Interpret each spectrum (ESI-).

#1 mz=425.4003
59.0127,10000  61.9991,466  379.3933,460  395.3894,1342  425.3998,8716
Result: The ion is C27H53O3-. RT 1497 s. Collision energy 30.

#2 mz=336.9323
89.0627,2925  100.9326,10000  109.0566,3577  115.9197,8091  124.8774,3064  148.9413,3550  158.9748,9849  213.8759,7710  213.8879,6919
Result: Reads as inorganic or metal-containing ion. RT 1507 s. Collision energy 30.

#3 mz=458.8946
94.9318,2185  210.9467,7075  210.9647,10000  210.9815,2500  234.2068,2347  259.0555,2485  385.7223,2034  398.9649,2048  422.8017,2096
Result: Reads as inorganic or metal-containing ion. RT 1495 s. Collision energy 30.

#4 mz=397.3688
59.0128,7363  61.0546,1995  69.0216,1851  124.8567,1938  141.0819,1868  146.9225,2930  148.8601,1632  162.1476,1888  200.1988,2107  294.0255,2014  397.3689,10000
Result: The ion is C25H49O3-. A better scan would help confirm this. RT 1504 s. Collision energy 30.

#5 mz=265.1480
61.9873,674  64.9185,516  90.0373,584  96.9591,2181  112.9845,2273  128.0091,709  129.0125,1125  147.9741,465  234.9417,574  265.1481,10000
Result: The ion is C12H25O4S-. RT 1499 s. Collision energy 30.

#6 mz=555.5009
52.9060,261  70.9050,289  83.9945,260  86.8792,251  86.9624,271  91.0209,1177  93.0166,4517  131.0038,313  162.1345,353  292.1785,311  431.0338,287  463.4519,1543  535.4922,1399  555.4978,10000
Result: Tentative composition C34H67O5-. Another ion of the same compound would help confirm this. RT 1501 s. Collision energy 30.

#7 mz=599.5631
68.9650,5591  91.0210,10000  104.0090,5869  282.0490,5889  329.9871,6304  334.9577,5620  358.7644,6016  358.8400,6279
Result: Reads as inorganic or metal-containing ion. The spectrum may be mixed. RT 1494 s. Collision energy 30.

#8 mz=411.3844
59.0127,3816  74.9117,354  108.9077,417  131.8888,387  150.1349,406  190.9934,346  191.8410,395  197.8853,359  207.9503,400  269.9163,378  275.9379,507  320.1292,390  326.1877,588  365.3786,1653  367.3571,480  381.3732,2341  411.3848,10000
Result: Losses from the precursor: CH2O to 381.3732, CH2O2 to 365.3786. RT 1495 s. Collision energy 30.

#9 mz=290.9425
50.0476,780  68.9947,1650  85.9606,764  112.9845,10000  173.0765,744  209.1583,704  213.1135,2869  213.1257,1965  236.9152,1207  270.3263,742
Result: Reads as inorganic or metal-containing ion. A better scan would help confirm this. RT 1508 s. Collision energy 30.

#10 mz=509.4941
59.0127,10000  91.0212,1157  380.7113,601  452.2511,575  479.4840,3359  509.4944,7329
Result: Tentative composition C33H65O3-. RT 1499 s. Collision energy 30.

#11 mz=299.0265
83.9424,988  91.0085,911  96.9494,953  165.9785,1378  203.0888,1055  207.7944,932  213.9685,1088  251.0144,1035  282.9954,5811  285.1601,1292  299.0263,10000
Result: Tentative formulas, best first: C9H7N4O8- 0.11. RT 1505 s. Collision energy 30.

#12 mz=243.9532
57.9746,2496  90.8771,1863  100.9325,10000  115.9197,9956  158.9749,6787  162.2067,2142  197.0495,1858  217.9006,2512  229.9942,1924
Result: Reads as inorganic or metal-containing ion. RT 1507 s. Collision energy 30.

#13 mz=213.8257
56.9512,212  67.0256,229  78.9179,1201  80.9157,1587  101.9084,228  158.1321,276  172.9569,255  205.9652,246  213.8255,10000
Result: Reads as inorganic or metal-containing ion. RT 1502 s. Collision energy 30.

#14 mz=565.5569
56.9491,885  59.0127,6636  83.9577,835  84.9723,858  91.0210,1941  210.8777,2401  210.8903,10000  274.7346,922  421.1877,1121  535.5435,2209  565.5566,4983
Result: Reads as inorganic or metal-containing ion. RT 1500 s. Collision energy 30.

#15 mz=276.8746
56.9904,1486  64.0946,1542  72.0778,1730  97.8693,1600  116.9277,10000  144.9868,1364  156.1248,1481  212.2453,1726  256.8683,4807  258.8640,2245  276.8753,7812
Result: Reads as inorganic or metal-containing ion. A better scan would help confirm this. RT 1508 s. Collision energy 30.

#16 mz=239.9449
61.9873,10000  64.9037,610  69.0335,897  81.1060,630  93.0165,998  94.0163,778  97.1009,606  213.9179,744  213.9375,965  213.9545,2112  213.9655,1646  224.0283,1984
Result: Reads as inorganic or metal-containing ion. A better scan would help confirm this. The spectrum may be mixed. RT 1509 s. Collision energy 30.

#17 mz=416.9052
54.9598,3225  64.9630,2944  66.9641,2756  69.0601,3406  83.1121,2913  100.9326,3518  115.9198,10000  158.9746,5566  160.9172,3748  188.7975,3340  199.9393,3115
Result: Reads as inorganic or metal-containing ion. RT 1509 s. Collision energy 30.

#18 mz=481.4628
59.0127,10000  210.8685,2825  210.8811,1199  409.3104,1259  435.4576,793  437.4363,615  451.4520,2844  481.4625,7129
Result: The ion is C31H61O3-. RT 1499 s. Collision energy 30.

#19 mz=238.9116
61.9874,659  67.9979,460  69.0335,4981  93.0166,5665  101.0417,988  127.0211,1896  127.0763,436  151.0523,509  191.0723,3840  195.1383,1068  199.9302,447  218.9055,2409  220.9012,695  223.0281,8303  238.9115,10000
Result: No confident match or formula. The spectrum may be mixed. RT 1509 s. Collision energy 30.

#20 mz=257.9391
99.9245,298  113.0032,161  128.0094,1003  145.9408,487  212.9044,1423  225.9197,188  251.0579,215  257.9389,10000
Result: Reads as inorganic or metal-containing ion. RT 1502 s. Collision energy 30.

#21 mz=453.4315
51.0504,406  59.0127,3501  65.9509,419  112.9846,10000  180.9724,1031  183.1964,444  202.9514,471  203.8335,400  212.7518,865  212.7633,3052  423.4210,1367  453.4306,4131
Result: The ion is C29H57O3-. A better scan would help confirm this. Much of the strong signal is not assigned to this ion. RT 1503 s. Collision energy 30.

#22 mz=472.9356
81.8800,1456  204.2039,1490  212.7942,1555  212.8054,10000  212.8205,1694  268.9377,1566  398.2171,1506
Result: Reads as inorganic or metal-containing ion. The spectrum may be mixed. RT 1499 s. Collision energy 30.

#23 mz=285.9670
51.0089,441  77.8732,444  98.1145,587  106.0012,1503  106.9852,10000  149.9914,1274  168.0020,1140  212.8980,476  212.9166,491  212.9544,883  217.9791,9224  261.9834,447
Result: Reads as inorganic or metal-containing ion. RT 1498 s. Collision energy 30.

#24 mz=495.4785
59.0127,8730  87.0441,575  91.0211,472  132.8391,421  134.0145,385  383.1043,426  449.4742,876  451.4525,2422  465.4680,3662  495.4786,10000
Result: The ion is C32H63O3-. RT 1497 s. Collision energy 30.

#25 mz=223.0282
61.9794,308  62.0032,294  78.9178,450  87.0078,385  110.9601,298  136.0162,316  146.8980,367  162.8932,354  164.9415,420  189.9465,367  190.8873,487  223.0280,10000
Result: Reads as inorganic or metal-containing ion. RT 1502 s. Collision energy 30.

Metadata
Acquired on: Thermo Q Exactive HF-X Orbitrap
Preparation in this study: Plasma fractionated by FPLC (Superose 6); lipids extracted with MTBE/methanol/water with SPLASH internal standard; reversed-phase C30 LC-MS, Q Exactive HF-X, polarity switching, 200-1400 m/z.
Run details: method: reversed phase C30, polarity switching; run type: pooled QC; material: Blood (plasma); sample source: Plasma VLDL Fraction; chromatography: Reversed phase; Thermo Accucore C30 (150 x 2.1 mm, 2.6 µm)
Title: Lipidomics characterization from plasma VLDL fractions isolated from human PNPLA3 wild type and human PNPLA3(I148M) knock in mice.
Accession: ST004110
